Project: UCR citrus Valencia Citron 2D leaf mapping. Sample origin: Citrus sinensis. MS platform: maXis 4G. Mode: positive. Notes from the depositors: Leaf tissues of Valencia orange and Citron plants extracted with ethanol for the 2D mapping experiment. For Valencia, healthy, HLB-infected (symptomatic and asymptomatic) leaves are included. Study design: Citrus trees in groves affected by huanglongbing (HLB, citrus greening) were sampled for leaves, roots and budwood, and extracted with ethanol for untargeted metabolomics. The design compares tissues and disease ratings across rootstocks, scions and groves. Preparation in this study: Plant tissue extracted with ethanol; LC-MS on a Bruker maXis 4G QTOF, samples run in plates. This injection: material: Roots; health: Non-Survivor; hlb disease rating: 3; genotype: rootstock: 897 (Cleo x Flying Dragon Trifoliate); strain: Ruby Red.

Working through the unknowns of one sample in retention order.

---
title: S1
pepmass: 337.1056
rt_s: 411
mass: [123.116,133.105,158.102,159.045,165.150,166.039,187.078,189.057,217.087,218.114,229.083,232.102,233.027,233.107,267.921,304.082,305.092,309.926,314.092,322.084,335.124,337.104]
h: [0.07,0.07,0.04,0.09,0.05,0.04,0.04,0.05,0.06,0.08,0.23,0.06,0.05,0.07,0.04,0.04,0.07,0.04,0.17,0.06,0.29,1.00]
Tentative composition C20H17O5+. This scan alone may not settle the call.

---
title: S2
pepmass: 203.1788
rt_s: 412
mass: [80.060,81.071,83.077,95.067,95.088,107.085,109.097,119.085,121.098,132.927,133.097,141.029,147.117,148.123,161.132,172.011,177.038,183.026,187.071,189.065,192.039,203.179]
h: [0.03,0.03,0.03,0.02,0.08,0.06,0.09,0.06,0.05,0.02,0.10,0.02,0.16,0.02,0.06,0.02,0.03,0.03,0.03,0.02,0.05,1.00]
Composition C15H23+; not identified further.

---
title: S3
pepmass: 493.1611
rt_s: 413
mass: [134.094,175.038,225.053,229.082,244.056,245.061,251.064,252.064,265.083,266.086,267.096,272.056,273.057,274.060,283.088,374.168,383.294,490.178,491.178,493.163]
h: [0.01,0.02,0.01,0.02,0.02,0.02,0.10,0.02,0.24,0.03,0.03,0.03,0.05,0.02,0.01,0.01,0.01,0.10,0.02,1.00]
Tentative composition C29H26NaO6+. This scan alone may not settle the call.

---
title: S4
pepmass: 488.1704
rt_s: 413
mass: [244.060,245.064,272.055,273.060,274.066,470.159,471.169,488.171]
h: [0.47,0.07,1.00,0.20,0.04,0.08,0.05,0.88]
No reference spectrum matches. Tentative formulas, best first: C23H31NNaO7S+, score 0.28; C25H30NO7S+, score 0.13.

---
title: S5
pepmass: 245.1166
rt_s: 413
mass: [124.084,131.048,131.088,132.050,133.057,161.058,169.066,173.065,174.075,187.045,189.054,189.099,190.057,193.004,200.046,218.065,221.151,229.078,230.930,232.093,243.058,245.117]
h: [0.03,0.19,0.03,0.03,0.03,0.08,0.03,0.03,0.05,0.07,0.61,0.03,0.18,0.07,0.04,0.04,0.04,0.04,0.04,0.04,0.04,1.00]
ion: [null,"C9H7O+ loss of C6H10O2",null,null,null,"C10H9O2+ loss of C5H8O",null,null,null,null,"C11H9O3+ loss of C4H8",null,null,null,null,null,null,null,null,null,null,"C15H17O3+ precursor"]
Tentatively Osthole, COc1ccc2ccc(=O)oc2c1CC=C(C)C (C15H16O3, [M+H]+). Class: Coumarins and derivatives.
Chance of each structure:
- Osthole, COc1ccc2ccc(=O)oc2c1CC=C(C)C as [M+H]+: 56%
- 7-methoxy-8-(3-methylbut-3-enyl)chromen-2-one, C=C(C)CCc1c(OC)ccc2ccc(=O)oc12 as [M+H]+: 6%
- 7-methoxy-8-pent-2-enylchromen-2-one, CCC=CCc1c(OC)ccc2ccc(=O)oc12 as [M+H]+: 5%
- Osthol, COc1ccc2ccc(=O)oc2c1CCC(C)(C)O as [M+H-H2O]+: 4%
- not listed: 29%

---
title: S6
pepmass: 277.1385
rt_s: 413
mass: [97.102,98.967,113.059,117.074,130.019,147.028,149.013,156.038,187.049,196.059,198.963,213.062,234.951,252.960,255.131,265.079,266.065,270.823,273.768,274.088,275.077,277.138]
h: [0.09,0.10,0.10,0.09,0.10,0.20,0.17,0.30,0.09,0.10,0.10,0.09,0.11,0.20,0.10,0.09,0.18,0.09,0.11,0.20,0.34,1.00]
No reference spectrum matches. Formula: undetermined. By mass alone: 97.102 C7H13+.

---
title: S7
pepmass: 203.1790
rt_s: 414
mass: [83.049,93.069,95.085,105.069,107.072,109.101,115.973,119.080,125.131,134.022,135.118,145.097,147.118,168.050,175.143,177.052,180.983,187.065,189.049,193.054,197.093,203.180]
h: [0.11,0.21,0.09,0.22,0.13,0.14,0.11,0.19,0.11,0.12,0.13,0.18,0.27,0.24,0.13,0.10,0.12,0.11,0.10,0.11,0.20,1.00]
Composition C15H23+; not identified further.

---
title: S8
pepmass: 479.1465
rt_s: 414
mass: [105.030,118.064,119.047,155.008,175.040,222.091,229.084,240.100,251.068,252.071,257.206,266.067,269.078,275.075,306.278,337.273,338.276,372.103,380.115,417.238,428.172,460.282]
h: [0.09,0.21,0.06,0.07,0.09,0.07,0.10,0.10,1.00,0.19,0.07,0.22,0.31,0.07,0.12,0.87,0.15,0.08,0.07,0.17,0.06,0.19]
Composition C28H24NaO6+; not identified further. This scan alone may not settle the call.
